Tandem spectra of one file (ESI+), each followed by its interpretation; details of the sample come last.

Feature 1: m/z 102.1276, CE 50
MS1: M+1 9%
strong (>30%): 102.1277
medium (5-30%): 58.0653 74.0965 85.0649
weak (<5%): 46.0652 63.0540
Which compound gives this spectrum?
C6H16N+; most likely C6H15N as [M+H]+. No structure assigned. Likely class: Organonitrogen compounds. Observed at 13.4 min.
Assigned peaks: 102.1277: C6H16N+ (precursor); 74.0965: C4H12N+ loss of C2H4; 58.0653: C3H8N+ loss of C3H8; 46.0652: C2H8N+ loss of C4H8
Possible structures for C6H15N [M+H]+ (probability): Triethylamine, CCN(CC)CC (0.41); hexylamine, CCCCCCN (0.21); methanidyl(pentan-2-yl)azanium, [CH2-][NH2+]C(C)CCC (0.06); none of these (0.32)

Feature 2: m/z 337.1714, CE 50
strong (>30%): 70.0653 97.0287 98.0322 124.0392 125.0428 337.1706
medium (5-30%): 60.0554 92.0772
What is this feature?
C12H25N4O7+; most likely C12H24N4O7 as [M+H]+. No structure assigned. A better scan would help confirm this. The spectrum may be mixed. Observed at 13.4 min.
Assigned peaks: 337.1706: C12H25N4O7+ (precursor); 124.0392: C6H6NO2+; 97.0287: C5H5O2+; 70.0653: C4H8N+

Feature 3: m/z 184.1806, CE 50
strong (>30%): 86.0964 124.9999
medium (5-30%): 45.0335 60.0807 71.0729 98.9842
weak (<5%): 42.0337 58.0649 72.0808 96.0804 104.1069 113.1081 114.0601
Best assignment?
Ion formula probably C10H22N3+. The spectrum may be mixed. Observed at 13.4 min.
Assigned peaks: 86.0964: C5H12N+ loss of C5H10N2; 60.0807: C3H10N+ loss of C7H12N2

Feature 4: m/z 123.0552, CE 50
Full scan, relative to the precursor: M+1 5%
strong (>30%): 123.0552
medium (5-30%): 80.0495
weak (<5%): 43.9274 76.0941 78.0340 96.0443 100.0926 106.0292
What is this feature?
Tentatively Nicotinamide, NC(=O)c1cccnc1 (C6H6N2O, [M+H]+). Likely class: Pyridines and derivatives. Observed at 13.4 min.
Assigned peaks: 123.0552: C6H7N2O+ (precursor); 106.0292: C6H4NO+ loss of NH3; 96.0443: C5H6NO+ loss of HCN; 80.0495: C5H6N+ loss of HNCO; 78.0340: C5H4N+ loss of CH3NO
Possible structures for C6H6N2O [M+H]+ (probability): Nicotinamide, NC(=O)c1cccnc1 (0.70); none of these (0.30)

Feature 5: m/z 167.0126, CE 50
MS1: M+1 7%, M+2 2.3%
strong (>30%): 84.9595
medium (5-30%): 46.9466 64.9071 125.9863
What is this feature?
Likely inorganic or metal-containing ion. Observed at 13.4 min.

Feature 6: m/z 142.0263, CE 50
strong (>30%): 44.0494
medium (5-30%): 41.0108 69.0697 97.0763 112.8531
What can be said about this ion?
C2H9NO4P+; most likely C2H8NO4P as [M+H]+. No structure assigned. Observed at 13.4 min.
Assigned peaks: 44.0494: C2H6N+ loss of H3PO4
Possible structures for C2H8NO4P [M+H]+ (probability): Ethanolamine phosphate, NCCOP(=O)(O)O (0.20); none of these (0.80)

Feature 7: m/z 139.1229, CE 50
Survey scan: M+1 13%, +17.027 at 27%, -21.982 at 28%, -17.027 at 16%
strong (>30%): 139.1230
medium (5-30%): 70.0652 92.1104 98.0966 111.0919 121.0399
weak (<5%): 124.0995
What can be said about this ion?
Composition C8H15N2+; not identified further. Observed at 13.4 min.
Assigned peaks: 139.1230: C8H15N2+ (precursor); 111.0919: C6H11N2+ loss of C2H4; 98.0966: C6H12N+ loss of C2H3N; 70.0652: C4H8N+ loss of C4H7N

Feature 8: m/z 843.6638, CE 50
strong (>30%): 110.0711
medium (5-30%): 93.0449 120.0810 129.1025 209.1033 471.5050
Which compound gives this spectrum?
Low-mass fragments fit 129.1025 C6H13N2O+, 120.0810 C8H10N+, 110.0711 C5H8N3+, 93.0449 C5H5N2+. Commonly read as 120.0810 (phenylalanine immonium), 110.0711 (histidine immonium), though other structures fit. The spectrum may be mixed. Observed at 13.4 min.

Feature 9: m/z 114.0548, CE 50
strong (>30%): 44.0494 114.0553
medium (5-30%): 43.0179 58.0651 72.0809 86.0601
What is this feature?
Composition C5H8NO2+; not identified further. The spectrum may be mixed. Observed at 13.4 min.
Assigned peaks: 114.0553: C5H8NO2+ (precursor); 86.0601: C4H8NO+ loss of CO; 58.0651: C3H8N+ loss of C2O2; 44.0494: C2H6N+ loss of C3H2O2; 43.0179: C2H3O+ loss of C3H5NO
Possible structures (probability): N-acetylalanine, CC(=O)NC(C)C(=O)O as [M+H-H2O]+ (0.27); 1-methylpyrrole-2,4-diol, Cn1cc(O)cc1O as [M+H]+ (0.04); none of these (0.69)

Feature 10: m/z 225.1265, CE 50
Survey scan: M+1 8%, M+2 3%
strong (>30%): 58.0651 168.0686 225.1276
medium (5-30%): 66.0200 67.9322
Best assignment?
C8H21N2O3S+; most likely C8H20N2O3S as [M+H]+. No structure assigned. Observed at 13.5 min.
Assigned peaks: 225.1276: C8H21N2O3S+ (precursor); 168.0686: C5H14NO3S+ loss of C3H7N; 58.0651: C3H8N+ loss of C5H13NO3S

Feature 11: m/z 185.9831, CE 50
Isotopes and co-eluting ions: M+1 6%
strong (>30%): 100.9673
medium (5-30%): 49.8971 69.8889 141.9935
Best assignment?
Likely inorganic or metal-containing ion. Observed at 13.5 min.

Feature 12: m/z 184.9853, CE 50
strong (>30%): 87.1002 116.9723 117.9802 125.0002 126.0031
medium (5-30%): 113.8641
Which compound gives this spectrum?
Likely inorganic or metal-containing ion. A better scan would help confirm this. The spectrum may be mixed. Observed at 13.5 min.

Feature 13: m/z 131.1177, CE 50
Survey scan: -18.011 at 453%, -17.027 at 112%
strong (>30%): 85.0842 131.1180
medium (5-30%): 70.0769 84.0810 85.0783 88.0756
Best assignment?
C6H15N2O+; most likely C6H14N2O as [M+H]+. No structure assigned. Observed at 13.5 min.

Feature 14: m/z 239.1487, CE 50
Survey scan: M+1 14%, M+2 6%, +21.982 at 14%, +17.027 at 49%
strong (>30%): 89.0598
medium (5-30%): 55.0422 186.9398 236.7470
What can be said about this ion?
Tentatively pentaethylene glycol, OCCOCCOCCOCCOCCO (C10H22O6, [M+H]+). Observed at 13.5 min.
Assigned peaks: 89.0598: C4H9O2+ loss of C6H14O4
Possible structures for C10H22O6 [M+H]+ (probability): pentaethylene glycol, OCCOCCOCCOCCOCCO (0.51); none of these (0.49)

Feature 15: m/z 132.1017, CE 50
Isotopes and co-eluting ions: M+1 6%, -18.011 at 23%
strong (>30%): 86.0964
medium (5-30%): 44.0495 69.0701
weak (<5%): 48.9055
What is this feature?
[M+H]+ of C6H13NO2; probably Leucine, CC(C)CC(N)C(=O)O or a near isomer. Likely class: Carboxylic acids and derivatives. Observed at 13.5 min.
Assigned peaks: 86.0964: C5H12N+ loss of CH2O2; 69.0701: C5H9+ loss of CH5NO2; 44.0495: C2H6N+ loss of C4H8O2
Possible structures for C6H13NO2 [M+H]+ (probability): Leucine, CC(C)CC(N)C(=O)O (0.82); none of these (0.18)

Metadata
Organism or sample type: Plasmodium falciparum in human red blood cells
Mass spectrometer: Thermo Orbitrap Exploris 240
Strain: PfD7-GFP
Treatment: vehicle (DMSO)
Material: red blood cells
Time: 8 h
Health: infected
This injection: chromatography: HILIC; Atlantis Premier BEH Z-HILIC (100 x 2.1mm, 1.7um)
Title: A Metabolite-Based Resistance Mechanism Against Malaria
